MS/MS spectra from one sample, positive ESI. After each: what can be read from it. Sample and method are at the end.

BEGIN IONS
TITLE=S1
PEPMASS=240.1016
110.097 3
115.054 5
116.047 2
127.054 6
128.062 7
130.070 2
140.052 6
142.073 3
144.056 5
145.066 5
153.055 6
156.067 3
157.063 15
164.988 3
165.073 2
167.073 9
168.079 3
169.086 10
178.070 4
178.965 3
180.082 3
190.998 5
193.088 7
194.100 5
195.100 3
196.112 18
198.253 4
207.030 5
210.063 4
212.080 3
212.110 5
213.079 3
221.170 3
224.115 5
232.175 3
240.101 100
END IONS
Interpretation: Tentative composition C15H14NO2+. Elutes at 5.1 min. Energy setting: 15.

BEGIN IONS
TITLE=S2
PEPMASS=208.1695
123.069 10
134.106 4
136.088 5
138.092 3
141.136 3
151.098 12
152.057 7
153.134 4
162.092 21
165.072 3
165.114 8
166.079 5
176.107 20
177.112 19
178.121 51
179.080 4
179.118 3
179.132 9
191.085 5
192.092 6
192.138 100 C12H18NO+ (loss of CH4)
193.104 6
193.146 60 C12H19NO+•
194.105 6
194.151 12
196.884 4
208.169 93 precursor
END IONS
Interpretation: Tentative composition C13H22NO+. This spectrum alone may not be enough to confirm it. Elutes at 5.1 min. Energy setting: 15.

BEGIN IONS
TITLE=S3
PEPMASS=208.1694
107.085 3
121.065 6 C8H9O+ (loss of C5H13N)
130.134 4
136.078 5
136.114 5
149.087 5
150.090 5
162.093 22
163.096 3
165.114 6
165.120 4
168.040 3
176.106 9
176.112 4
177.117 6
178.123 50 C11H16NO+ (loss of C2H6)
179.123 9
192.139 100 C12H18NO+ (loss of CH4)
193.146 46 C12H19NO+•
193.169 5
194.151 4
208.169 63 precursor
END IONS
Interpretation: Tentative composition C13H22NO+. Elutes at 5.9 min. Energy setting: 15.
Chance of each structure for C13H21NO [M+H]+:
  CC(C)(C)c1ccc(O)c(C(C)(C)C)n1 (in silico) 13%
  none of these 87%

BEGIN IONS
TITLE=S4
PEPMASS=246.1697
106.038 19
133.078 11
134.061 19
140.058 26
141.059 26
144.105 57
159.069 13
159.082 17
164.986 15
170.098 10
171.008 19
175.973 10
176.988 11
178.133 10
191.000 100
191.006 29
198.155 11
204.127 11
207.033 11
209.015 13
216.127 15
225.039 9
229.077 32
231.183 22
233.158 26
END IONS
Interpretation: Tentative composition C12H24NO4+. A better scan would help confirm this. Much of the strong signal is not assigned to this ion. Elutes at 5.5 min. Energy setting: 15.

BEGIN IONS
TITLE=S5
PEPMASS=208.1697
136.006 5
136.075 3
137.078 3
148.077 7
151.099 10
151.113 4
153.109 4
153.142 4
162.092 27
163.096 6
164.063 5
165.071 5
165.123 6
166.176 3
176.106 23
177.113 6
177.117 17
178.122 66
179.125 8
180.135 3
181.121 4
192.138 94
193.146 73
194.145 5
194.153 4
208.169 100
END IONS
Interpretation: Ranked ion formulas (unconfirmed): C13H22NO+ (43% of fragment height). The first would be C13H21NO as [M+H]+. Assuming C13H22NO+: main product ions: 194.153 C12H20NO+, 192.138 C12H18NO+, 178.122 C11H16NO+. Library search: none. Elutes at 5.3 min. Energy setting: 15.

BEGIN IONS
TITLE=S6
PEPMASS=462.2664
105.070 20 C8H9+
109.102 55 C8H13+
119.086 24 C9H11+
126.020 70
126.024 38
133.101 22 C10H13+
137.043 23 C8H9S+
147.117 30 C11H15+
154.076 28
157.102 58 C12H13+
159.113 50
171.117 60 C13H15+
171.122 19 C10H19S+
179.086 22 C14H11+
187.147 38 C14H19+
195.124 18
210.139 28
213.163 80 C16H21+
223.147 35
227.133 27
227.182 20 C14H27S+
239.179 25 C18H23+
241.197 21 C18H25+
242.195 22 C14H28NS+
251.175 22
252.821 40
269.190 19 C19H25O+ (loss of C7H15NO3S)
270.051 20
293.225 21 C22H29+ (loss of C4H11NO4S)
302.984 58
337.245 36 C20H35NOS+•
337.250 88
344.236 19 C25H30N+ (loss of CH10O4S)
386.262 22 C25H38OS+•
390.733 59
462.269 100 precursor
END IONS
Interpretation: Tentative composition C26H40NO4S+. Elutes at 5.0 min. Energy setting: 15.

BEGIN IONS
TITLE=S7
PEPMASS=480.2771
108.013 27
126.023 87 C2H8NO3S+
129.075 21
137.046 30
137.097 30 C9H13O+
145.103 31
161.132 46 C12H17+
162.136 30
165.123 28
177.128 23 C12H17O+
183.118 60 C14H15+
187.117 37 C10H19OS+
193.135 33
209.136 32 C13H21S+
211.148 48 C16H19+
223.149 26 C17H19+
227.138 23
227.180 54 C17H23+
241.158 27 C17H21O+
254.202 20 C19H26+•
281.186 23
282.236 21
310.980 77
319.238 28
320.246 30 C16H34NO5+ (loss of C10H8S)
337.253 49 C24H33O+ (loss of C2H9NO4S)
338.838 23
341.309 70 C24H39N+•
355.263 34 C24H35O2+ (loss of C2H7NO3S)
366.242 26 C24H32NO2+ (loss of C2H10O3S)
386.075 31
397.442 25
445.990 39
456.962 35
462.264 100
462.272 46
END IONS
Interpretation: Tentative composition C26H42NO5S+. Likely class: Steroids and steroid derivatives. Elutes at 5.0 min. Energy setting: 15.

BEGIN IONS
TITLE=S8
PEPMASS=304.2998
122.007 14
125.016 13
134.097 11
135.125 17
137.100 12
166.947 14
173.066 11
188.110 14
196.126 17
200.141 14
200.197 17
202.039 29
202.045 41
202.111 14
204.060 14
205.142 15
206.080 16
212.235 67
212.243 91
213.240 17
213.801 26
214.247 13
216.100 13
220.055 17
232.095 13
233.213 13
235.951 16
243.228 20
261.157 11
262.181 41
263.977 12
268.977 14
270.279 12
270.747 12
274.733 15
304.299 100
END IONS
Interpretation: Tentative composition C21H38N+. A better scan would help confirm this. Much of the strong signal is not assigned to this ion. Elutes at 5.6 min. Energy setting: 15.

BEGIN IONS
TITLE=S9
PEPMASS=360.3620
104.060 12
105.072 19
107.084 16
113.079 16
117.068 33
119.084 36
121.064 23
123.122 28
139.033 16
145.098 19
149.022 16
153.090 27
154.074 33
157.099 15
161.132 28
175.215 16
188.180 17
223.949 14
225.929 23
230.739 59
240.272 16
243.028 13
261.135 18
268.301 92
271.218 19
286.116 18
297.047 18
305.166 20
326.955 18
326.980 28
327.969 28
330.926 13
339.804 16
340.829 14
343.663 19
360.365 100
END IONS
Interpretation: Tentative composition C25H46N+. Much of the strong signal is not assigned to this ion. Elutes at 5.1 min. Energy setting: 15.

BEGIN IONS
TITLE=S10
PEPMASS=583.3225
107.050 16 C7H7O+
112.897 12
123.119 11
129.975 8
133.085 22 C6H13O3+
137.046 11 C4H9O5+
143.087 8 C11H11+
155.010 100 C3H8O5P+
156.014 18
162.944 11 C3O6P+
203.062 17
221.107 12
224.126 12
283.286 14
285.116 12
340.276 27 C24H36O+•
341.299 41
341.309 32
342.299 9
343.315 16
361.271 13
403.197 10
407.159 9
412.259 15
420.235 22
421.266 27
445.288 11
495.043 10
495.230 11
507.935 11
524.267 9
539.252 19
541.269 9
550.506 15
567.361 9
568.363 12
END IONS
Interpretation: Probably LPI 18:0, C27H53O12P, as [M+H-H2O]+. A better scan would help confirm this. Elutes at 5.5 min. Energy setting: 15.

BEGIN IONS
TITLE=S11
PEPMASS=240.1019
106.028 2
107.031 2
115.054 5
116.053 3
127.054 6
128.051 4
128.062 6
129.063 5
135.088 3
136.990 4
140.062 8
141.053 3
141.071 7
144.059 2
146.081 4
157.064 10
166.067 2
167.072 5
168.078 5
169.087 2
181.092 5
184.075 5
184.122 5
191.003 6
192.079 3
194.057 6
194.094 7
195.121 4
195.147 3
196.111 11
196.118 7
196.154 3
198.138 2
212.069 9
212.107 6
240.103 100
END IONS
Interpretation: Small ions: 146.081 C6H12NO3+, 141.071 C11H9+, 127.054 C10H7+. No confident formula. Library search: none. The spectrum may be mixed. Elutes at 5.4 min. Energy setting: 15.

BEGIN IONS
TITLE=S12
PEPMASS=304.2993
101.107 6
134.060 12
134.994 6
137.047 5
146.100 7
162.026 5
162.043 6
177.139 12
178.961 9
179.064 7
184.075 5
202.041 9
206.115 7
212.237 100 C14H30N+ (loss of C7H8)
213.240 15
224.107 6
224.919 6
228.113 5
244.134 13
247.153 5
248.162 9
250.962 8
252.950 6
256.129 6
256.952 7
259.179 6
262.171 9
262.180 15
266.994 7
267.001 9
268.970 7
268.980 13
277.196 8
288.135 7
304.297 73 precursor
304.303 29 precursor
END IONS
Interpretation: Tentatively Benzododecinium, CCCCCCCCCCCC[N+](C)(C)Cc1ccccc1 or a related isomer (C21H38N, [M]+). Likely class: Benzene and substituted derivatives. Elutes at 5.0 min. Energy setting: 15.
Chance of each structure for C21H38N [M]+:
  Benzododecinium, CCCCCCCCCCCC[N+](C)(C)Cc1ccccc1 57%
  none of these 43%

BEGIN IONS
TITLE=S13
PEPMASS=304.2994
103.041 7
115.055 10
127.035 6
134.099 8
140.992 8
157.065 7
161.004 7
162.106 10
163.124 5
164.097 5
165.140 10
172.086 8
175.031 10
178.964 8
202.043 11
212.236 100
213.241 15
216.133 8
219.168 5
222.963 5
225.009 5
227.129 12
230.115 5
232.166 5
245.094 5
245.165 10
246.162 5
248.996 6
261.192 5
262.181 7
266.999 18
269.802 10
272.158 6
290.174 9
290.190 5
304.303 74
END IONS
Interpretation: Tentative composition C21H38N+. Elutes at 5.9 min. Energy setting: 15.

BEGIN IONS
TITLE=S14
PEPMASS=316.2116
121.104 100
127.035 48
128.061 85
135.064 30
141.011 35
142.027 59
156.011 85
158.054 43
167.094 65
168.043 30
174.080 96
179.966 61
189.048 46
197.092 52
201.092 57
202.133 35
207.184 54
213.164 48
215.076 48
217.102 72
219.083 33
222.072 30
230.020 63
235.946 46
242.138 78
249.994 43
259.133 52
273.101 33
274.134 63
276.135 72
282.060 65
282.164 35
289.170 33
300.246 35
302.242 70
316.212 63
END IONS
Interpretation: Tentative composition C16H30NO5+. A better scan would help confirm this. Much of the strong signal is not assigned to this ion. Elutes at 5.5 min. Energy setting: 15.

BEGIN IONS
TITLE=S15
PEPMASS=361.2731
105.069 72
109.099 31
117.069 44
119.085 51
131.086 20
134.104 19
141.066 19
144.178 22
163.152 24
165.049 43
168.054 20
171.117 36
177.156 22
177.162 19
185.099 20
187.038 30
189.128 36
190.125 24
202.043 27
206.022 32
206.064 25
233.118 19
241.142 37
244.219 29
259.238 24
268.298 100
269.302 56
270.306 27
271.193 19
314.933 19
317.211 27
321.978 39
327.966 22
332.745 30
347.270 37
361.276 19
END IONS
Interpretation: Tentative composition C23H37O3+. Much of the strong signal is not assigned to this ion. Elutes at 5.7 min. Energy setting: 15.

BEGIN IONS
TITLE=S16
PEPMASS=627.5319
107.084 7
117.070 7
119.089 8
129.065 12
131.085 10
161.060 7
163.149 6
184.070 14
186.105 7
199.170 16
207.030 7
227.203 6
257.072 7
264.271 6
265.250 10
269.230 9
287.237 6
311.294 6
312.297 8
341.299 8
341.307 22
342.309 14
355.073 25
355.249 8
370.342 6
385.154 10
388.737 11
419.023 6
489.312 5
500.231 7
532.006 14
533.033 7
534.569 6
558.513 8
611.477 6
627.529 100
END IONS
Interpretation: Small ions: 163.149 C12H19+, 131.085 C10H11+, 117.070 C9H9+. No confident formula. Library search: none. Elutes at 5.5 min. Energy setting: 15.

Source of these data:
MS platform: Waters SYNAPT G2-S
